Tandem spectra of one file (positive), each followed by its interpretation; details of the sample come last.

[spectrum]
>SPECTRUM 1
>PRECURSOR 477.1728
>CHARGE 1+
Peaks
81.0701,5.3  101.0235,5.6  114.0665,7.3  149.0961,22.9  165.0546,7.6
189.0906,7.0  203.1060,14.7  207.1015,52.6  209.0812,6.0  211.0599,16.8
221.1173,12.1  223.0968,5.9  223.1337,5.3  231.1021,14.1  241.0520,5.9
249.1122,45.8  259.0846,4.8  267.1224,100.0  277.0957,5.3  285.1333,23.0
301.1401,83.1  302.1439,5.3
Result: Neutral losses: C6H8O6 to 301.1401. By mass alone: 149.0961 C10H13O+, 101.0235 C4H5O3+, 81.0701 C6H9+. RT 187 s.

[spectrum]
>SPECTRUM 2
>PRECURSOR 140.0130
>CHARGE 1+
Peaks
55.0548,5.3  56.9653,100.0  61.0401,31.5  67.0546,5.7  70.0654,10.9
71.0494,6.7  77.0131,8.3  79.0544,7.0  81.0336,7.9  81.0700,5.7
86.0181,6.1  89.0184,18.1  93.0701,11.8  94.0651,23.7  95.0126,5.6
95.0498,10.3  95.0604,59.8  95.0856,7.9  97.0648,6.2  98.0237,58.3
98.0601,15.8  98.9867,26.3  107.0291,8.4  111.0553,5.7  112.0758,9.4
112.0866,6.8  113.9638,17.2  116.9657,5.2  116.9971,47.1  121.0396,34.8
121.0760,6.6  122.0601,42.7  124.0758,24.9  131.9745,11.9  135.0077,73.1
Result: No confident match or formula. RT 187 s.

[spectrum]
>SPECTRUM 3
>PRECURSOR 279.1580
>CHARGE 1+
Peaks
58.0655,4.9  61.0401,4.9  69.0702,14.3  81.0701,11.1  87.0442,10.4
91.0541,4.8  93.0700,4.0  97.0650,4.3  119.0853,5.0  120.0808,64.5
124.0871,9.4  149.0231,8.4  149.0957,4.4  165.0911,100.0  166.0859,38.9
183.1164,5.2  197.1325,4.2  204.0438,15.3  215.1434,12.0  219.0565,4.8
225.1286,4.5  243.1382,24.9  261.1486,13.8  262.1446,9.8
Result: Neutral losses: H2O to 261.1486, 2 H2O to 243.1382, CH2O2 + H2O to 215.1434. By mass alone: 120.0808 C8H10N+, 119.0853 C9H11+, 87.0442 C4H7O2+, 81.0701 C6H9+, 69.0702 C5H9+. Often a marker: 120.0808 (phenylalanine immonium); isomers are possible. Formula candidates: C10H24N4O3P+ 0.22; C11H24ClN4O2+ 0.10. RT 188 s.

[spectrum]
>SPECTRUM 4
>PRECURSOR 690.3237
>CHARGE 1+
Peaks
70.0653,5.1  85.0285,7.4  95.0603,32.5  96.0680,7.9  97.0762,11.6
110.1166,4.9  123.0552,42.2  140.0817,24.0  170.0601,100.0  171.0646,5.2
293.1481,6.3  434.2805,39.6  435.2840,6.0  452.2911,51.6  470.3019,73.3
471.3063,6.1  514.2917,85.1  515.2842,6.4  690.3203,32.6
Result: Neutral losses: C6H8O6 to 514.2917. By mass alone: 140.0817 C6H10N3O+, 123.0552 C6H7N2O+, 97.0762 C5H9N2+, 95.0603 C5H7N2+, 85.0285 C4H5O2+, 70.0653 C4H8N+. RT 188 s.

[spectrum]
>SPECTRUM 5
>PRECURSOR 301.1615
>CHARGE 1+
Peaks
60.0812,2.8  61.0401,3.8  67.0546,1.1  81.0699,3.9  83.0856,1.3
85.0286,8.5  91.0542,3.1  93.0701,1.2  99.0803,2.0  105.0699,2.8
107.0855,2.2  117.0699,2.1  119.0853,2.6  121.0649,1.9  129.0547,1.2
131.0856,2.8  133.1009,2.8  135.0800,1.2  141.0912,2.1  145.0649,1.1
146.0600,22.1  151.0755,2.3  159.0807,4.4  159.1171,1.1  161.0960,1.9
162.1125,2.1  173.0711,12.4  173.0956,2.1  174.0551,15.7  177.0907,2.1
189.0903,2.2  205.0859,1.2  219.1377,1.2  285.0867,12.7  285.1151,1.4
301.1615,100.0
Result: By mass alone: 162.1125 C7H16NO3+, 159.1171 C12H15+, 133.1009 C10H13+, 131.0856 C10H11+, 121.0649 C8H9O+, 119.0853 C9H11+, 117.0699 C9H9+, 107.0855 C8H11+, 105.0699 C8H9+, 99.0803 C6H11O+, 93.0701 C7H9+, 91.0542 C7H7+, 85.0286 C4H5O2+, 83.0856 C6H11+, 81.0699 C6H9+, 67.0546 C5H7+, 60.0812 C3H10N+. Often a marker: 85.0286 (the acylcarnitine marker); isomers are possible. RT 186 s.

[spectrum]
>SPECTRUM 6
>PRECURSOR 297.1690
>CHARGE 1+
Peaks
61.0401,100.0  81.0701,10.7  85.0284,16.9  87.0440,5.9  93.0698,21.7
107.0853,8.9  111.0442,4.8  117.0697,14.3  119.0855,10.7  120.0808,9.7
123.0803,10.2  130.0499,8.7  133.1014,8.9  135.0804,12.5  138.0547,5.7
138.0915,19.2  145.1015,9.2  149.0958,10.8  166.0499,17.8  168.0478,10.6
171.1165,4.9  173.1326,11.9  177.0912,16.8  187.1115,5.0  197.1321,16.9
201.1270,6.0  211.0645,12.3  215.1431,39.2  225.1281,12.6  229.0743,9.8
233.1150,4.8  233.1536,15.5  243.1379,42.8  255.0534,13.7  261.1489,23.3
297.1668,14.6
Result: Ion formula probably C16H25O5+. This ion alone may not settle the call. Confidence 0.87. RT 186 s.
Annotated peaks: 81.0701 = C6H9+; 85.0284 = C4H5O2+; 87.0440 = C4H7O2+; 93.0698 = C7H9+; 107.0853 = C8H11+ (C8H14O5 lost); 111.0442 = C6H7O2+ (C10H18O3 lost); 117.0697 = C9H9+ (C7H16O5 lost); 119.0855 = C9H11+ (C7H14O5 lost); 123.0803 = C8H11O+ (C8H14O4 lost); 133.1014 = C10H13+ (C6H12O5 lost); 135.0804 = C9H11O+ (C7H14O4 lost); 145.1015 = C11H13+ (C5H12O5 lost); 149.0958 = C10H13O+ (C6H12O4 lost); 171.1165 = C13H15+ (C3H10O5 lost); 173.1326 = C13H17+ (C3H8O5 lost); 177.0912 = C11H13O2+ (C5H12O3 lost); 187.1115 = C13H15O+ (C3H10O4 lost); 197.1321 = C15H17+ (CH8O5 lost); 201.1270 = C14H17O+ (C2H8O4 lost); 215.1431 = C15H19O+ (CH6O4 lost); 225.1281 = C16H17O+ (H8O4 lost); 233.1536 = C15H21O2+ (CH2O2 + H2O lost); 243.1379 = C16H19O2+ (3 H2O lost); 261.1489 = C16H21O3+ (2 H2O lost); 297.1668 = precursor

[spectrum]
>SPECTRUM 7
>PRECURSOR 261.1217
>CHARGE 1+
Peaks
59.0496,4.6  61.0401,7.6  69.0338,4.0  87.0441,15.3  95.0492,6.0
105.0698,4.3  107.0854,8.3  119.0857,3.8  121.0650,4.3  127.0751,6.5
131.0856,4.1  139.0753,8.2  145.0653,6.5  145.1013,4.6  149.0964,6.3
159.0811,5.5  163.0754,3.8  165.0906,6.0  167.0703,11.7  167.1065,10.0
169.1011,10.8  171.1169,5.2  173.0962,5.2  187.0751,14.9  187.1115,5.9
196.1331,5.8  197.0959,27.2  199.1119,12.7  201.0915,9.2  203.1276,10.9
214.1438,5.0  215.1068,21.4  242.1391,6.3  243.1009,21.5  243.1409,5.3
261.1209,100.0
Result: Ion formula probably C12H16F3N2O+. The call may need more than this one scan. Much of the strong signal is not assigned to this ion. RT 185 s.

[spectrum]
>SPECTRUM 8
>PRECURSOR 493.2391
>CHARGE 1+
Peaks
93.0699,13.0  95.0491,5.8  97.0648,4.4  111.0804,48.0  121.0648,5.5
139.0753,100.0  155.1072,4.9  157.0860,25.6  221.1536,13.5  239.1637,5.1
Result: By mass alone: 157.0860 C8H13O3+, 121.0648 C8H9O+, 111.0804 C7H11O+, 95.0491 C6H7O+, 93.0699 C7H9+. RT 184 s.

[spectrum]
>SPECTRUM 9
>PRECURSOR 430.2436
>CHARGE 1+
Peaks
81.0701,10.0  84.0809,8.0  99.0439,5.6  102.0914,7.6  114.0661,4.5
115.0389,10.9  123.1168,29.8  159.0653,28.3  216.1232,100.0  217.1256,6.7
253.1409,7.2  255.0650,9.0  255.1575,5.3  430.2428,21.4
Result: [M+H]+ of C21H35NO8, probably COC(=O)CCC(=O)OCCN1C(C)(C)CC(OC(=O)CCC(=O)OC)CC1(C)C. Likely class: Carboxylic acids and derivatives. Confidence 0.76. RT 185 s.
Chance of each structure for C21H35NO8 [M+H]+: COC(=O)CCC(=O)OCCN1C(C)(C)CC(OC(=O)CCC(=O)OC)CC1(C)C (76%); none of these (24%)
Annotated peaks: 81.0701 = C6H9+; 84.0809 = C5H10N+ tetrahydropyridinium (piperidine type); 99.0439 = C5H7O2+; 102.0914 = C5H12NO+; 115.0389 = C5H7O3+ (piece *C(=O)CCC(=O)OC); 123.1168 = C9H15+; 159.0653 = C7H11O4+ (piece *CCOC(=O)CCC(=O)OC); 216.1232 = C10H18NO4+; 430.2428 = precursor

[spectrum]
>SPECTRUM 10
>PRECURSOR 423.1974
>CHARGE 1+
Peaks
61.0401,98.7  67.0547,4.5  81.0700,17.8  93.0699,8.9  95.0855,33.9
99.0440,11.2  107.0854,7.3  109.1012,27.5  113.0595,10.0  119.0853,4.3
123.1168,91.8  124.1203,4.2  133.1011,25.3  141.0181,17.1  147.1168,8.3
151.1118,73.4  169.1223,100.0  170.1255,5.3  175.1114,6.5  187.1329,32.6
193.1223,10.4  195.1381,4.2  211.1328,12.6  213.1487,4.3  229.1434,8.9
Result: By mass alone: 169.1223 C10H17O2+, 151.1118 C10H15O+, 147.1168 C11H15+, 133.1011 C10H13+, 123.1168 C9H15+, 113.0595 C6H9O2+, 109.1012 C8H13+, 107.0854 C8H11+, 99.0440 C5H7O2+, 95.0855 C7H11+, 93.0699 C7H9+, 81.0700 C6H9+. Formula candidates: C17H31N2O10+ 0.47. RT 184 s.

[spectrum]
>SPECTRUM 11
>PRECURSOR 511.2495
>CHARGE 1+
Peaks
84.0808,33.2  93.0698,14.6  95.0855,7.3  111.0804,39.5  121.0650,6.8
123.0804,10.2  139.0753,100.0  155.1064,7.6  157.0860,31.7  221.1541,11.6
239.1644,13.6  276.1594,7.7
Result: Formula candidates: C21H39N2O12+ 0.75. If C21H39N2O12+: main product ions: 276.1594 C16H22NO3+, 239.1644 C14H23O3+, 221.1541 C14H21O2+, 157.0860 C8H13O3+, 155.1064 C9H15O2+, 139.0753 C8H11O2+, 123.0804 C8H11O+, 121.0650 C8H9O+, 111.0804 C7H11O+, 95.0855 C7H11+, 93.0698 C7H9+, 84.0808 C5H10N+. RT 184 s.

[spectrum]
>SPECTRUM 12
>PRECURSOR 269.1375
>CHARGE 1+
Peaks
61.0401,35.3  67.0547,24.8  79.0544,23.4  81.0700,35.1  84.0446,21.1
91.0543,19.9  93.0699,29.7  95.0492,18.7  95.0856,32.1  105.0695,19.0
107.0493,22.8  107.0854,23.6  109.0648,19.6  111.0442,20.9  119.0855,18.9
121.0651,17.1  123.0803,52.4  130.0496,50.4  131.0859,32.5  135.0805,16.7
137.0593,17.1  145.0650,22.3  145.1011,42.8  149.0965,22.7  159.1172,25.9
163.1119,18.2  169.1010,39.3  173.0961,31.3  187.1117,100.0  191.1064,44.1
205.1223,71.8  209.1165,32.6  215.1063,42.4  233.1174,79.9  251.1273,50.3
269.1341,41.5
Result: Ion formula probably C14H21O5+. Confidence 0.81. RT 185 s.
Annotated peaks: 67.0547 = C5H7+; 79.0544 = C6H7+ (C8H14O5 lost); 81.0700 = C6H9+ (C8H12O5 lost); 91.0543 = C7H7+ (C7H14O5 lost); 93.0699 = C7H9+ (C7H12O5 lost); 95.0492 = C6H7O+ (C8H14O4 lost); 95.0856 = C7H11+ (C7H10O5 lost); 105.0695 = C8H9+ (C6H12O5 lost); 107.0493 = C7H7O+ (C7H14O4 lost); 107.0854 = C8H11+ (C6H10O5 lost); 109.0648 = C7H9O+ (C7H12O4 lost); 111.0442 = C6H7O2+ (C8H14O3 lost); 119.0855 = C9H11+ (C5H10O5 lost); 121.0651 = C8H9O+ (C6H12O4 lost); 123.0803 = C8H11O+ (C6H10O4 lost); 131.0859 = C10H11+ (C4H10O5 lost); 135.0805 = C9H11O+ (C5H10O4 lost); 137.0593 = C8H9O2+ (C6H12O3 lost); 145.0650 = C10H9O+ (C4H12O4 lost); 145.1011 = C11H13+ (C3H8O5 lost); 149.0965 = C10H13O+ (C4H8O4 lost); 159.1172 = C12H15+ (C2H6O5 lost); 163.1119 = C11H15O+ (C3H6O4 lost); 169.1010 = C13H13+ (CH8O5 lost); 173.0961 = C12H13O+ (C2H8O4 lost); 187.1117 = C13H15O+ (CH6O4 lost); 191.1064 = C12H15O2+ (C2H6O3 lost); 205.1223 = C13H17O2+ (CH2O2 + H2O lost); 209.1165 = C12H17O3+ (C2H4O2 lost); 215.1063 = C14H15O2+ (3 H2O lost); 233.1174 = C14H17O3+ (2 H2O lost); 251.1273 = C14H19O4+ (H2O lost)

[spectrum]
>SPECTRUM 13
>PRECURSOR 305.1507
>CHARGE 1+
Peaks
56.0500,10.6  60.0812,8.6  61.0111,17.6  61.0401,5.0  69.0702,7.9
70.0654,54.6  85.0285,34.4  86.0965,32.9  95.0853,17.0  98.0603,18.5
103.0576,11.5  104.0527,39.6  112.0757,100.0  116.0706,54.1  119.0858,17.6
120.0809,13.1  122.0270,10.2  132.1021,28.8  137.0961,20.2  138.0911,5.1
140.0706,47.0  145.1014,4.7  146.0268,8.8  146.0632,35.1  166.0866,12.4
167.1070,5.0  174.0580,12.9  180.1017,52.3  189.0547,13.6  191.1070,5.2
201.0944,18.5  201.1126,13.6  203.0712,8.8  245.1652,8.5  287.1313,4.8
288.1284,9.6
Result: By mass alone: 167.1070 C10H15O2+, 166.0866 C9H12NO2+, 140.0706 C7H10NO2+, 138.0911 C8H12NO+, 137.0961 C9H13O+, 132.1021 C6H14NO2+, 120.0809 C8H10N+, 119.0858 C9H11+, 116.0706 C5H10NO2+, 112.0757 C6H10NO+, 98.0603 C5H8NO+, 95.0853 C7H11+, 86.0965 C5H12N+, 85.0285 C4H5O2+, 70.0654 C4H8N+, 69.0702 C5H9+, 60.0812 C3H10N+, 56.0500 C3H6N+. Often a marker: 86.0965 (leucine or isoleucine immonium), 85.0285 (the acylcarnitine marker), 70.0654 (proline immonium); isomers are possible. RT 187 s.

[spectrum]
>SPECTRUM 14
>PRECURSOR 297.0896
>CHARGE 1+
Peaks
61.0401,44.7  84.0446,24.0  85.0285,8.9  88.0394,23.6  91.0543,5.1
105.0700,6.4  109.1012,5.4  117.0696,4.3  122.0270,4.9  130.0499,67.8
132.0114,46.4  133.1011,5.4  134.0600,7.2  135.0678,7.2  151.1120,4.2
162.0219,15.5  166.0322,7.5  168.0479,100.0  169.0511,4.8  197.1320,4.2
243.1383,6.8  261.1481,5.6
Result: Neutral losses: C5H7NO3 to 168.0479. Formula candidates: C13H17N2O4S+ 0.59. Top candidate: [M+H]+ of C13H16N2O4S. If C13H17N2O4S+: fragment formulas: 168.0479 C8H10NOS+, 166.0322 C8H8NOS+, 162.0219 C5H8NO3S+, 151.1120 C10H15O+, 134.0600 C8H8NO+, 133.1011 C10H13+, 132.0114 C4H6NO2S+, 130.0499 C5H8NO3+, 122.0270 C3H8NO2S+, 117.0696 C9H9+, 109.1012 C8H13+, 105.0700 C8H9+, 91.0543 C7H7+, 88.0394 C3H6NO2+, 85.0285 C4H5O2+, 84.0446 C4H6NO+. RT 183 s.

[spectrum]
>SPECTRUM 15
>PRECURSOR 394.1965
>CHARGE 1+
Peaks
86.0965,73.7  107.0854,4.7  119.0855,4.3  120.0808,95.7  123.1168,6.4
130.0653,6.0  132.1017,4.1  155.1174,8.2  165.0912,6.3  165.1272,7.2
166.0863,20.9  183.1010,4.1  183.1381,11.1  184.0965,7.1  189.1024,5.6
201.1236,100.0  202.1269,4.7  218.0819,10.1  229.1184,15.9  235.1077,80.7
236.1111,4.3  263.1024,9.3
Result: Tentatively Leu-Phe-Asp, CC(C)CC(N)C(=O)NC(Cc1ccccc1)C(=O)NC(CC(=O)O)C(=O)O or a related isomer (C19H27N3O6, [M+H]+). Confidence 0.52. RT 186 s.
Annotated peaks: 86.0965 = C5H12N+; 107.0854 = C8H11+; 119.0855 = C9H11+; 120.0808 = C8H10N+; 123.1168 = C9H15+; 130.0653 = C9H8N+; 132.1017 = C6H14NO2+; 155.1174 = C8H15N2O+; 165.0912 = C10H13O2+; 165.1272 = C11H17O+; 166.0863 = C9H12NO2+; 183.1010 = C10H15O3+; 183.1381 = C11H19O2+; 184.0965 = C9H14NO3+; 189.1024 = C11H13N2O+; 201.1236 = C9H17N2O3+ (C10H11NO3 lost); 218.0819 = C12H12NO3+ (C7H16N2O3 lost); 229.1184 = C10H17N2O4+ (C9H11NO2 lost); 235.1077 = C12H15N2O3+ (C7H13NO3 lost); 263.1024 = C13H15N2O4+ (C6H13NO2 lost)

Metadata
Species: Homo sapiens
Mass spectrometer: Q Exactive
Method: C18 RP-UHPLC, positive mode, Q Exactive
Clinical group: no diabetes, overweight
Material: urine
Study: IIN - Seed Urine Data
Repository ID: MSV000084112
